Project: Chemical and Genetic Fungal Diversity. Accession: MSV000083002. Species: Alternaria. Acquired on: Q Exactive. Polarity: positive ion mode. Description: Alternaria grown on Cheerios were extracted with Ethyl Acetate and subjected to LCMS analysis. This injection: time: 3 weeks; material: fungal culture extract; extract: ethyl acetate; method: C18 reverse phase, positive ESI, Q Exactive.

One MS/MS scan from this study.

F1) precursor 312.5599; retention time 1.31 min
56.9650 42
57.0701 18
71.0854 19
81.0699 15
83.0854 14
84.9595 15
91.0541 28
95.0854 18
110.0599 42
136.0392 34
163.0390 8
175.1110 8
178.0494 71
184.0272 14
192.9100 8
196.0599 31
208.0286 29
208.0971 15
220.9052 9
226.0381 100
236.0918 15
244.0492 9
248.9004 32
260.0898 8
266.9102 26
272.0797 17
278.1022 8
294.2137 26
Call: Fragments with one fitting formula: 110.0599 C6H8NO+, 95.0854 C7H11+, 91.0541 C7H7+, 83.0854 C6H11+, 81.0699 C6H9+, 71.0854 C5H11+, 57.0701 C4H9+.
